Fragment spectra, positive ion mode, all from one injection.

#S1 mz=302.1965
{202.1070, 1000} "C9H16NO4+"
{145.0499, 915} "C6H9O4+"
{302.1951, 181} "precursor"
{99.0432, 147} "C5H7O2+"
{203.1128, 137}
{162.0775, 133} "C6H12NO4+"
{146.0508, 117}
{102.0887, 97}
{123.1180, 73} "C9H15+"
{85.0639, 55} "C5H9O+"
{126.0539, 50} "C6H8NO2+"
{81.0692, 47} "C6H9+"
{101.0257, 39}
{129.1127, 39}
Assignment: Likely formula C15H27NO5 ([M+H]+, ion C15H28NO5+). RT = 34 s

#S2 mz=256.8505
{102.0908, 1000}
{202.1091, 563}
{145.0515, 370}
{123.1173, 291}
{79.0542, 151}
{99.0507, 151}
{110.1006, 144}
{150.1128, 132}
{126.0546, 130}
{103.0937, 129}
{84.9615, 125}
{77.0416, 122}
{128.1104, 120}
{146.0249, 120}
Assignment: No formula scored well. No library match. RT = 164 s

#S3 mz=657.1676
{657.1694, 1000} "precursor"
{375.0742, 440}
{305.0843, 281}
{143.0352, 170}
{376.0810, 100}
{102.0517, 95}
{153.0668, 95}
{335.1306, 91}
{347.0916, 91}
{418.8645, 91}
{231.8853, 88}
{244.1081, 88}
{312.0906, 87}
{127.0476, 86} "C3H8N2NaO2+"
Assignment: Tentatively COc1cc(NS(=O)(=O)c2ccc(NC3OC(CO)C(OC4OC(CO)C(O)C(O)C4O)C(O)C3O)cc2)nc(OC)n1 or a related isomer (C24H34N4O14S, [M+Na]+). This ion alone may not settle the call. RT = 186 s

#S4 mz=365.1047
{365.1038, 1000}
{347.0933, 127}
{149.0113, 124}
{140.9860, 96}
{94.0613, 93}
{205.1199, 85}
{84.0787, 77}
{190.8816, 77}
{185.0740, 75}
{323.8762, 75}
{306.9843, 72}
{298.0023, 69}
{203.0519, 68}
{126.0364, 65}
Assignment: Best ion formula, uncertain: C12H22NaO11+. This scan alone may not settle the call. RT = 67 s

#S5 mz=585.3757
{585.3734, 1000} "precursor"
{202.1081, 992} "C9H16NO4+"
{102.0915, 488} "C5H12NO+"
{303.0702, 267} "C12H15O9+"
{304.0749, 173}
{302.0771, 166}
{203.1120, 163}
{123.1165, 149} "C9H15+"
{301.0706, 149} "C16H13O6+"
{467.3466, 149} "C26H47N2O5+"
{302.1971, 134} "C15H28NO5+"
{310.1811, 124} "C20H24NO2+"
{147.0758, 109} "C5H11N2O3+"
{84.0784, 99}
Assignment: Best ion formula, uncertain: C30H53N2O9+. This scan alone may not settle the call. RT = 159 s

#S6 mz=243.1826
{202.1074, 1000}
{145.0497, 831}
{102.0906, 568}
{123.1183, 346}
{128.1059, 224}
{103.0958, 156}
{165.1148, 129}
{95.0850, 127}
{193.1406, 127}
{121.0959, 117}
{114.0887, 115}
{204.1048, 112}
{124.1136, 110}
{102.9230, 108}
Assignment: Fragments with one fitting formula: 124.1136 C8H14N+, 123.1183 C9H15+, 121.0959 C4H13N2O2+. No formula scored well. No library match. RT = 63 s

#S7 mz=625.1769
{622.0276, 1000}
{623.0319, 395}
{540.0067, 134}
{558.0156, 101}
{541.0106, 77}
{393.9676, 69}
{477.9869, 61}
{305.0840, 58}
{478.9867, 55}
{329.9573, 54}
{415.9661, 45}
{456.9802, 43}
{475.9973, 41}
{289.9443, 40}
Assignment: The ion is C28H33O16+. Much of the strong signal is not assigned to this ion. RT = 75 s

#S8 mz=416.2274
{202.1076, 1000} "C9H16NO4+"
{145.0495, 528} "C6H9O4+"
{123.1160, 181} "C9H15+"
{203.1111, 175}
{416.2247, 131} "precursor"
{228.1228, 107} "C11H18NO4+"
{115.0367, 89}
{162.0722, 72}
{102.0905, 58} "C5H12NO+"
{84.0801, 46} "C5H10N+"
{204.1073, 36}
{382.2543, 35}
{124.1200, 34}
{271.1812, 31}
Assignment: Likely formula C20H33NO8 ([M+H]+, ion C20H34NO8+). RT = 178 s.
Structure candidates for C20H33NO8 [M+H]+, most likely first: COC(=O)CCC(=O)OC1CC(C)(C)N(CCOC(=O)CCC(=O)O)C(C)(C)C1 (in silico): 18% | other: 82%

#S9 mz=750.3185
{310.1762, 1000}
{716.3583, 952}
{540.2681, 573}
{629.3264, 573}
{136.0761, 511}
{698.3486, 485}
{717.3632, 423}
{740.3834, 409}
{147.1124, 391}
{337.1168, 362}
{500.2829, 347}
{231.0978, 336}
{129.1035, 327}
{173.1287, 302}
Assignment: No formula scored well. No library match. RT = 197 s

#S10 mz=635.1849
{473.1320, 1000}
{311.0807, 994}
{353.0907, 888}
{156.0762, 450} "C6H10N3O2+"
{474.1350, 255}
{635.1854, 209} "precursor"
{354.0938, 209}
{318.0633, 181}
{198.0221, 132} "C8H8NO3S+"
{218.0229, 117}
{355.0868, 116}
{156.0117, 112} "C6H6NO2S+"
{312.0840, 93}
{145.0481, 74}
Assignment: [M+H]+ of C24H34N4O14S; probably COc1cc(NS(=O)(=O)c2ccc(NC3OC(CO)C(OC4OC(CO)C(O)C(O)C4O)C(O)C3O)cc2)nc(OC)n1 or a near isomer. RT = 185 s.
Structure candidates for C24H34N4O14S [M+H]+, most likely first: COc1cc(NS(=O)(=O)c2ccc(NC3OC(CO)C(OC4OC(CO)C(O)C(O)C4O)C(O)C3O)cc2)nc(OC)n1: 73% | other: 27%

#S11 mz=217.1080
{155.0703, 1000} "C8H11O3+"
{111.0441, 835} "C6H7O2+"
{113.0588, 397} "C6H9O2+"
{173.0811, 223} "C8H13O4+"
{101.0599, 221} "C5H9O2+"
{83.0480, 217} "C5H7O+"
{112.0483, 112}
{127.0766, 97} "C7H11O2+"
{137.0591, 96} "C8H9O2+"
{129.0538, 78} "C6H9O3+"
{194.9439, 69}
{174.0810, 67}
{93.0366, 61}
{99.0438, 60} "C5H7O2+"
Assignment: Tentatively Lactone G (AA-DEG), O=C1CCCCC(=O)OCCOCCO1 or a related isomer (C10H16O5, [M+H]+). RT = 181 s.
Structure candidates, most likely first: Lactone G (AA-DEG), O=C1CCCCC(=O)OCCOCCO1 as [M+H]+: 31% | bis(2-hydroxyethyl) hexanedioate, O=C(CCCCC(=O)OCCO)OCCO as [M+H-H2O]+: 21% | other: 48%

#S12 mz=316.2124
{216.1240, 1000} "C10H18NO4+"
{115.0393, 406} "C5H7O3+"
{159.0672, 406} "C7H11O4+"
{158.0800, 355} "C7H12NO3+"
{217.1236, 344} "C14H17O2+"
{99.0430, 305} "C5H7O2+"
{316.2124, 299} "precursor"
{184.1719, 297} "C11H22NO+"
{102.0898, 286}
{84.0823, 232} "C5H10N+"
{123.1168, 230} "C9H15+"
{102.0697, 196}
{159.0939, 181}
{87.0501, 161}
Assignment: Likely formula C16H29NO5 ([M+H]+, ion C16H30NO5+). RT = 87 s.
Structure candidates for C16H29NO5 [M+H]+, most likely first: COC(=O)CCC(=O)OCCN1C(C)(C)CC(O)CC1(C)C: 43% | C=C(CC(=O)OC)OOCCN1C(C)(C)CC(O)CC1(C)C: 6% | COC(=O)CCC(=O)OCCN1C(C)(C)CCC(O)C1(C)C: 5% | other: 46%

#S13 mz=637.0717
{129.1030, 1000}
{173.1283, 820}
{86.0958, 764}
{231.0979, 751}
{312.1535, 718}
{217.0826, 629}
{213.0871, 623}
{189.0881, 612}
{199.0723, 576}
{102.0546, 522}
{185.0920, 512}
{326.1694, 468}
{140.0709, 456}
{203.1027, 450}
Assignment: Fragments with one fitting formula: 102.0546 C4H8NO2+, 86.0958 C5H12N+. No formula scored well. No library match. RT = 194 s

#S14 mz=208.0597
{162.0550, 1000} "C9H8NO2+"
{144.0448, 604} "C9H6NO+"
{148.0418, 346}
{116.0501, 263} "C8H6N+"
{134.0583, 200}
{145.0491, 188}
{163.0549, 173}
{168.9263, 167}
{107.0495, 98} "C7H7O+"
{140.9461, 98}
{134.1023, 96}
{148.8563, 90}
{92.0517, 89}
{89.0367, 87}
Assignment: The ion is C10H10NO4+. This scan alone may not settle the call. RT = 97 s

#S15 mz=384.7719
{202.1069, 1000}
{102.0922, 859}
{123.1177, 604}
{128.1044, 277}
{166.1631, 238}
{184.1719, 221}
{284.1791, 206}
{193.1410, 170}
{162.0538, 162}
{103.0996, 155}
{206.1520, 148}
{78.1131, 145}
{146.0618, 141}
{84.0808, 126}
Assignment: Fragments with one fitting formula: 123.1177 C9H15+, 103.0996 C3H11N4+, 84.0808 C5H10N+. No formula scored well. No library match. RT = 164 s

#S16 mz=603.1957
{603.1945, 1000} "precursor"
{321.1010, 962}
{441.1439, 924}
{279.0903, 620}
{124.0860, 494} "C6H10N3+"
{204.0443, 402}
{318.0623, 394}
{186.0334, 277}
{442.1447, 262}
{156.0111, 256} "C6H6NO2S+"
{238.1082, 239} "C12H16NO4+"
{205.0437, 213}
{198.0216, 202} "C8H8NO3S+"
{160.0739, 190}
Assignment: Tentatively Cc1cc(C)nc(NS(=O)(=O)c2ccc(NC3OC(CO)C(OC4OC(CO)C(O)C(O)C4O)C(O)C3O)cc2)n1 or a related isomer (C24H34N4O12S, [M+H]+). Class: Benzene and substituted derivatives. RT = 55 s.
Structure candidates for C24H34N4O12S [M+H]+, most likely first: Cc1cc(C)nc(NS(=O)(=O)c2ccc(NC3OC(CO)C(OC4OC(CO)C(O)C(O)C4O)C(O)C3O)cc2)n1: 62% | other: 38%

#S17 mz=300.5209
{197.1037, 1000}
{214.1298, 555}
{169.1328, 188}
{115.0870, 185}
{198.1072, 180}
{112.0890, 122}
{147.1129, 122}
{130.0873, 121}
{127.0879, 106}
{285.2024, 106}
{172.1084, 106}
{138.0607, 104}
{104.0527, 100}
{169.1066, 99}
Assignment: No formula scored well. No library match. RT = 168 s

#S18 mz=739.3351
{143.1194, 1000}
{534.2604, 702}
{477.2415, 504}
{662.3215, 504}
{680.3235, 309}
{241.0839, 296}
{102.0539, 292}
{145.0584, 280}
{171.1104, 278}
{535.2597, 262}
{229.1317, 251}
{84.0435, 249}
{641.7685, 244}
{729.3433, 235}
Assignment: Fragments with one fitting formula: 102.0539 C4H8NO2+. No formula scored well. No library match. RT = 139 s

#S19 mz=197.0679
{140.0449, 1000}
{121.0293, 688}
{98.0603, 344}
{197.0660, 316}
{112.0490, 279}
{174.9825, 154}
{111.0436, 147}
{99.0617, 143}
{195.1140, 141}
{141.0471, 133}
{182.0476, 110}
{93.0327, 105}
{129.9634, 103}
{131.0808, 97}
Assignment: Best ion formula, uncertain: C7H9N4O3+. RT = 51 s

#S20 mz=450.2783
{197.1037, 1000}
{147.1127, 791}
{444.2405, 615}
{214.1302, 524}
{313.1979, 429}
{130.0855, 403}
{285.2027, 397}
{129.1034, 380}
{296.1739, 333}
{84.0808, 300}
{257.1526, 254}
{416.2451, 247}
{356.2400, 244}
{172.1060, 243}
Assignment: Fragments with one fitting formula: 84.0808 C5H10N+. No formula scored well. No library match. RT = 168 s

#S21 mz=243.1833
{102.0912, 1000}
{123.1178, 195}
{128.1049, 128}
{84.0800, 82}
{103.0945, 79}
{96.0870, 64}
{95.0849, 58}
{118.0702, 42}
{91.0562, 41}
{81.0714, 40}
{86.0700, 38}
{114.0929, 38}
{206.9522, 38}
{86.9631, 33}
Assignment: Fragments with one fitting formula: 123.1178 C9H15+, 84.0800 C5H10N+. No formula scored well. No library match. RT = 98 s

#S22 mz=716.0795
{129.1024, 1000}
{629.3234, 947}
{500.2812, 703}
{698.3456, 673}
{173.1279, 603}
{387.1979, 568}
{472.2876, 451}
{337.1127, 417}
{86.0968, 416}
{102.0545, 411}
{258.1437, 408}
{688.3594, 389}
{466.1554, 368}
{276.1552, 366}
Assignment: Fragments with one fitting formula: 102.0545 C4H8NO2+, 86.0968 C5H12N+. No formula scored well. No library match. RT = 187 s

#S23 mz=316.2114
{102.0901, 1000} "C5H12NO+"
{128.1052, 297}
{316.2137, 285} "precursor"
{123.1173, 251} "C9H15+"
{115.0371, 199}
{84.0800, 168} "C5H10N+"
{81.0687, 138} "C6H9+"
{122.0625, 88}
{85.0805, 82}
{118.9226, 82}
{90.1165, 80}
{110.0692, 78}
{118.0873, 78} "C5H12NO2+"
{110.0921, 69}
Assignment: Likely formula C16H29NO5 ([M+H]+, ion C16H30NO5+). This scan alone may not settle the call. RT = 135 s.
Structure candidates for C16H29NO5 [M+H]+, most likely first: COC(=O)CCC(=O)OCCN1C(C)(C)CC(O)CC1(C)C: 9% | CC1(C)CC(OC(=O)CCCC(=O)O)CC(C)(C)N1CCO (in silico): 3% | other: 88%

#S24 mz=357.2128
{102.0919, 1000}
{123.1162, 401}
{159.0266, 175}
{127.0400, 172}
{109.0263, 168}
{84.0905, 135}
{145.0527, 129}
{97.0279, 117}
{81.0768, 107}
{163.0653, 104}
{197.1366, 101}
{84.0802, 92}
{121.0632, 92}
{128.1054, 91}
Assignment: Fragments with one fitting formula: 84.0802 C5H10N+. No formula scored well. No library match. RT = 78 s

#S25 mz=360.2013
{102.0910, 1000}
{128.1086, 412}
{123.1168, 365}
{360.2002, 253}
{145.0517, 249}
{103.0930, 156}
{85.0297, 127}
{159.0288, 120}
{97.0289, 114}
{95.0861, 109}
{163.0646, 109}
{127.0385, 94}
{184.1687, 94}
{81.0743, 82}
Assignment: Fragments with one fitting formula: 128.1086 C7H14NO+, 95.0861 C7H11+, 85.0297 C4H5O2+. No formula scored well. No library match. RT = 75 s

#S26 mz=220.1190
{124.0762, 1000} "C7H10NO+"
{98.0240, 626} "C4H4NO2+"
{95.0482, 355} "C6H7O+"
{112.0769, 283} "C6H10NO+"
{96.0789, 274}
{202.1062, 225} "C9H16NO4+"
{142.0861, 193} "C7H12NO2+"
{111.0810, 182} "C7H11O+"
{90.0556, 172} "C3H8NO2+"
{85.0637, 158} "C5H9O+"
{144.9620, 142}
{203.1150, 135}
{185.0974, 131}
{103.0738, 123}
Assignment: [M+H]+ of C9H17NO5; best candidate, uncertain: pantothenic acid, CC(C)(CO)C(O)C(=O)NCCC(=O)O. RT = 37 s.
Structure candidates for C9H17NO5 [M+H]+, most likely first: pantothenic acid, CC(C)(CO)C(O)C(=O)NCCC(=O)O: 56% | other: 44%

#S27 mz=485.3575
{485.3592, 1000} "precursor"
{102.0920, 792} "C5H12NO+"
{302.1950, 307} "C15H28NO5+"
{123.1163, 187} "C9H15+"
{184.1689, 94} "C11H22NO+"
{128.1056, 88}
{84.0817, 83} "C5H10N+"
{103.0942, 64}
{424.3106, 52} "C24H42NO5+"
{303.1985, 49}
{425.0183, 37}
{360.8733, 36}
{342.8460, 35}
{342.8828, 35}
Assignment: Best ion formula, uncertain: C26H49N2O6+. This scan alone may not settle the call. RT = 100 s.
Structure candidates for C26H48N2O6 [M+H]+, most likely first: CC1(C)CC(OC(=O)CCC(=O)OC2CC(C)(C)N(CCO)C(C)(C)C2)CC(C)(C)N1CCO: 15% | CCON1C(C)(C)CC(OC(=O)CCC(=O)OC2CC(C)(C)N(OCC)C(C)(C)C2)CC1(C)C: 10% | CC(O)N1C(C)(C)CC(OC(=O)CCC(=O)OC2CC(C)(C)N(C(C)O)C(C)(C)C2)CC1(C)C: 7% | other: 68%

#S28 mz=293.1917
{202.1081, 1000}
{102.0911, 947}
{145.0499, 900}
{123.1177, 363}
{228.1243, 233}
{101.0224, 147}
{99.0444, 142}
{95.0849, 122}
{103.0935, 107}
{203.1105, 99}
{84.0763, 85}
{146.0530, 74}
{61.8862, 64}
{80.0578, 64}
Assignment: Fragments with one fitting formula: 123.1177 C9H15+. No formula scored well. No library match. RT = 159 s

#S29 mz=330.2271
{116.1061, 1000} "C6H14NO+"
{123.1171, 365} "C9H15+"
{124.1194, 117}
{142.1189, 111}
{330.2302, 104} "precursor"
{117.1117, 103}
{81.0730, 99}
{84.0807, 90} "C5H10N+"
{240.0905, 87}
{143.1256, 74}
{149.0598, 74} "C9H9O2+"
{199.1906, 70}
{146.9054, 69}
{238.9798, 68}
Assignment: Likely formula C17H31NO5 ([M+H]+, ion C17H32NO5+). This scan alone may not settle the call. RT = 171 s.
Structure candidates for C17H31NO5 [M+H]+, most likely first: COCCN1C(C)(C)CC(OC(=O)CCCC(=O)O)CC1(C)C (in silico): 8% | COCCN1C(C)(C)CC(OC(=O)CCC(=O)OC)CC1(C)C (in silico): 6% | other: 86%

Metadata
Organism or sample type: Homo sapiens
Acquired on: maXis
Run details: material: breast milk; method: RPLC positive mode, maXis impact HD
Title: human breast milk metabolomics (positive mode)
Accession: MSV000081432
